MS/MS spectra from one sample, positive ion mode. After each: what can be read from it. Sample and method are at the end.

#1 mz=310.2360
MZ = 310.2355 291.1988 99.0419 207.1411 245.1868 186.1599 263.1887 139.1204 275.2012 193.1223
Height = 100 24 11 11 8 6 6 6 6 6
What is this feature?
Best ion formula, uncertain: C16H33NNaO3+. Another ion of the same compound would help confirm this. RT = 316 s

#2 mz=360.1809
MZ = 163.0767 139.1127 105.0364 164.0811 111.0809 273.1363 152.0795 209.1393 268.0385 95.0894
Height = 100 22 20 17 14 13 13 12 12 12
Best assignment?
Best ion formula, uncertain: C20H26NO5+. RT = 321 s

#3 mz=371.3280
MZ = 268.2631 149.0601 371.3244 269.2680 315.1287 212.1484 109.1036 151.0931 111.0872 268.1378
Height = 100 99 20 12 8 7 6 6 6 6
ann = [C17H34NO+] [C9H9O2+] [precursor] - - - - - - -
Which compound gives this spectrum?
Ion formula C21H43N2O3+; adduct and structure open. Class: Carboxylic acids and derivatives. This scan alone may not settle the call. RT = 323 s

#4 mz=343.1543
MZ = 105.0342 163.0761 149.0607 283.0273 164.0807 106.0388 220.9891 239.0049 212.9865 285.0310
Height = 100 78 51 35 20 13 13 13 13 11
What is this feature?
Ion formula C20H23O5+; adduct and structure open. RT = 323 s

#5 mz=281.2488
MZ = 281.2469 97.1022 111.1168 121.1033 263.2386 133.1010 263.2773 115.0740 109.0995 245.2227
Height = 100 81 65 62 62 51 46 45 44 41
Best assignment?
Best ion formula, uncertain: C18H33O2+. Some main peaks are unassigned, so the spectrum may be mixed. RT = 330 s

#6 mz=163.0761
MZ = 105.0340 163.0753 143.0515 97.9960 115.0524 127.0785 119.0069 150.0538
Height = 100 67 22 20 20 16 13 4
ann = [C7H5O+ (loss of C3H6O)] [precursor] - - - - - -
Which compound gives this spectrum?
Likely formula C10H10O2 ([M+H]+, ion C10H11O2+). This scan alone may not settle the call. RT = 339 s.
Ranked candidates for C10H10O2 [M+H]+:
- 37% Benzoylacetone, CC(=O)CC(=O)c1ccccc1
- 15% 1-(7-methoxycyclohepta-1,3,4,6-tetraen-1-yl)ethanone, COC1=CC=C=CC=C1C(C)=O
- 9% Allyl benzoate, C=CCOC(=O)c1ccccc1
- 39% none of these

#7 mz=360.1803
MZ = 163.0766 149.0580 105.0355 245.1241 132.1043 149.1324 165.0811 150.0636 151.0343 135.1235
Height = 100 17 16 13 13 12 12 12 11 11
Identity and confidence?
Best ion formula, uncertain: C20H26NO5+. RT = 340 s

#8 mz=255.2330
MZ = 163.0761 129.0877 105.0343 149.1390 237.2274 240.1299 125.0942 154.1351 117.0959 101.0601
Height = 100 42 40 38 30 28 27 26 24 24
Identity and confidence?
Ion formula C16H31O2+; adduct and structure open. This scan alone may not settle the call. Some main peaks are unassigned, so the spectrum may be mixed. RT = 344 s

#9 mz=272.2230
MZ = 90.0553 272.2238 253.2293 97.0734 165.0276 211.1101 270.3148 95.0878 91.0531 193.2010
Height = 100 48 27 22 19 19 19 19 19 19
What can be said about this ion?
Ion formula C15H30NO3+; adduct and structure open. Some main peaks are unassigned, so the spectrum may be mixed. RT = 348 s

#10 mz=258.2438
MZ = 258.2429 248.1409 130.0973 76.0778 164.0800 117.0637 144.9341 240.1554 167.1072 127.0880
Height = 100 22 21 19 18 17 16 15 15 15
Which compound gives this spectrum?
Best ion formula, uncertain: C15H32NO2+. Some main peaks are unassigned, so the spectrum may be mixed. RT = 351 s

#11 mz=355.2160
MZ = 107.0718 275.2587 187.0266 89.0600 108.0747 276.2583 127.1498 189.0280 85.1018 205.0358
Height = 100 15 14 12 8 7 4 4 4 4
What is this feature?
Neutral losses: SO3 to 275.2587. Small ions: 89.0600 C4H9O2+. Formula: undetermined. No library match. RT = 359 s

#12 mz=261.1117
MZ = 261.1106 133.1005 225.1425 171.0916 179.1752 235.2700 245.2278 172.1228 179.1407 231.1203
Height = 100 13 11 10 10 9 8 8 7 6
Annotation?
Small ions: 133.1005 C10H13+. Formula: undetermined. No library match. RT = 371 s

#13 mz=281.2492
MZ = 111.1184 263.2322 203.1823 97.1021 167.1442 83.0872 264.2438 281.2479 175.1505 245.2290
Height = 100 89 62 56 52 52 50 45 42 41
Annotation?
Best ion formula, uncertain: C18H33O2+. Some main peaks are unassigned, so the spectrum may be mixed. RT = 373 s

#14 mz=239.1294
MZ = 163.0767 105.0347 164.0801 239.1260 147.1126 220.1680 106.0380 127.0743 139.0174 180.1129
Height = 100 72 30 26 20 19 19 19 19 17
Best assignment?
Best ion formula, uncertain: C13H19O4+. This scan alone may not settle the call. Some main peaks are unassigned, so the spectrum may be mixed. RT = 418 s

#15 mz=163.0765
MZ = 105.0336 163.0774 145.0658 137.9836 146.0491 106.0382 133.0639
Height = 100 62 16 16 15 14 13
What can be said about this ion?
Neutral losses: H2O to 145.0658. Tentative formulas, best first: C10H11O2+ (score 0.66, explains 44%). If C10H11O2+: peaks explained: 133.0639 C9H9O+, 105.0336 C7H5O+. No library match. RT = 421 s

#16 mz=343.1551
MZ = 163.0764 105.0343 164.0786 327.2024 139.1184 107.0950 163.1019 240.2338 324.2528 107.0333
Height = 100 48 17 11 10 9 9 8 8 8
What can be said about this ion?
Ion formula C20H23O5+; adduct and structure open. RT = 422 s

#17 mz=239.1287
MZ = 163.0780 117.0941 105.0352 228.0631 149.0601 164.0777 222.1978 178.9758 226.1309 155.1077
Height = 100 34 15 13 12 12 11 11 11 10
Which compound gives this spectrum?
Ion formula C13H19O4+; adduct and structure open. This scan alone may not settle the call. Some main peaks are unassigned, so the spectrum may be mixed. RT = 423 s

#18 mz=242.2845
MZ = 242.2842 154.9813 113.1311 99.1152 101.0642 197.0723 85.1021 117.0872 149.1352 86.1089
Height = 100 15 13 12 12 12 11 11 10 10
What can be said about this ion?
Best ion formula, uncertain: C16H36N+. RT = 425 s

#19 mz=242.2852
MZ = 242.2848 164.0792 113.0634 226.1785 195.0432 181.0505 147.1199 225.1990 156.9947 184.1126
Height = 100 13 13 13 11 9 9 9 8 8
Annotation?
Best ion formula, uncertain: C16H36N+. This scan alone may not settle the call. RT = 428 s

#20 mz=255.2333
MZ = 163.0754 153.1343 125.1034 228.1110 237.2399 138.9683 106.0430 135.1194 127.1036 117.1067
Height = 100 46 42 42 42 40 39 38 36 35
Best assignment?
Best ion formula, uncertain: C16H31O2+. This scan alone may not settle the call. Some main peaks are unassigned, so the spectrum may be mixed. RT = 434 s

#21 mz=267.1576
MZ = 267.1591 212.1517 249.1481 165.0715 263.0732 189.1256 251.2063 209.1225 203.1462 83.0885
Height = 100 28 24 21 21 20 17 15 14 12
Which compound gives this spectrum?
Best ion formula, uncertain: C15H23O4+. This spectrum alone may not be enough to confirm it. RT = 434 s

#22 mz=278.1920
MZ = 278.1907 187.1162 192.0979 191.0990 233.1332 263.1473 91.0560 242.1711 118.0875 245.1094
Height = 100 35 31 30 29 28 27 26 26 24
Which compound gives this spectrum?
Ion formula C20H24N+; adduct and structure open. This scan alone may not settle the call. Some main peaks are unassigned, so the spectrum may be mixed. RT = 439 s

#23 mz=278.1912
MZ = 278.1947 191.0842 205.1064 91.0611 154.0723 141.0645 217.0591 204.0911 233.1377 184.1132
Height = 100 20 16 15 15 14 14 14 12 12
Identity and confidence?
Formula: undetermined. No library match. RT = 450 s

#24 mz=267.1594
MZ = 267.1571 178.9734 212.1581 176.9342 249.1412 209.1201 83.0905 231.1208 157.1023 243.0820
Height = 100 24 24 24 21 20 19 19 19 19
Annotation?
Best ion formula, uncertain: C15H23O4+. This scan alone may not settle the call. Some main peaks are unassigned, so the spectrum may be mixed. RT = 453 s

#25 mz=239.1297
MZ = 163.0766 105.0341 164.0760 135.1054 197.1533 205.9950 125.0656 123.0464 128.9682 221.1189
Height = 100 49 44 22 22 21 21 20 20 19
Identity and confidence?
Ion formula C13H19O4+; adduct and structure open. This scan alone may not settle the call. Some main peaks are unassigned, so the spectrum may be mixed. RT = 457 s

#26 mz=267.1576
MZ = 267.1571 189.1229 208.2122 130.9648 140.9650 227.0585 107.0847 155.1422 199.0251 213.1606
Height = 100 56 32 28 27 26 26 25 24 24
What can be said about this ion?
Best ion formula, uncertain: C15H23O4+. This scan alone may not settle the call. Some main peaks are unassigned, so the spectrum may be mixed. RT = 460 s

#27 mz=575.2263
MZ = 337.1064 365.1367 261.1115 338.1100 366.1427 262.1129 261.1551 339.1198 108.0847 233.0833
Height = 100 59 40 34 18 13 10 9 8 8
ann = [C20H17O5+] - [C15H17O4+] - - - - - - -
What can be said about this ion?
Likely formula C31H36O9 ([M+Na]+, ion C31H36NaO9+). RT = 464 s

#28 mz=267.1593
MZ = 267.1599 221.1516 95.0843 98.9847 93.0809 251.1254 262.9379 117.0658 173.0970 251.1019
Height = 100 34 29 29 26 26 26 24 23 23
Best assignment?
Best ion formula, uncertain: C15H23O4+. This scan alone may not settle the call. RT = 466 s

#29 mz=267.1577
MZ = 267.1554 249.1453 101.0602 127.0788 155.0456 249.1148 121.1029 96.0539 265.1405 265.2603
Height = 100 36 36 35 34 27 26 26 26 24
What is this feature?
Neutral losses: H2O to 249.1453. Small ions: 101.0602 C5H9O2+. Formula: undetermined. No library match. RT = 467 s

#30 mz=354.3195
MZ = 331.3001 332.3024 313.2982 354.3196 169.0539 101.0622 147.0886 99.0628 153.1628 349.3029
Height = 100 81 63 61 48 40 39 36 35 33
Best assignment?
Small ions: 153.1628 C11H21+. Formula: undetermined. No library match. RT = 469 s

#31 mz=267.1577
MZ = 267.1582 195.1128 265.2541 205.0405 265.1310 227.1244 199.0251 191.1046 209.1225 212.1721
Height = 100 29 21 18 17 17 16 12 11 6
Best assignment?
Best ion formula, uncertain: C15H23O4+. This scan alone may not settle the call. RT = 469 s

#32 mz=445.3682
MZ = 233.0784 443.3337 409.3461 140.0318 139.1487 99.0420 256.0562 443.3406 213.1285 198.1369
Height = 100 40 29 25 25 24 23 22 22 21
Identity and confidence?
Best ion formula, uncertain: C29H49O3+. Some main peaks are unassigned, so the spectrum may be mixed. RT = 471 s

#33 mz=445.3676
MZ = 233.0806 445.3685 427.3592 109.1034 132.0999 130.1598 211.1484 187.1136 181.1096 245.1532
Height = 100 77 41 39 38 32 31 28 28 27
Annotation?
Best ion formula, uncertain: C29H49O3+. Some main peaks are unassigned, so the spectrum may be mixed. RT = 482 s

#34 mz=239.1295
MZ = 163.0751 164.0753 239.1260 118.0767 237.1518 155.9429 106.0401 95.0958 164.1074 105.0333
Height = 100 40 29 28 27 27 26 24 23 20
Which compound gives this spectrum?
Ion formula C13H19O4+; adduct and structure open. This scan alone may not settle the call. RT = 483 s

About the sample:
Source: Homo sapiens
Mass spectrometer: maXis
Preparation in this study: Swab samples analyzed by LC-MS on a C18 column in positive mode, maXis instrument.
Run details: method: C18 column, positive mode, maXis; material: skin swab, hand
Study: Surferbiome London
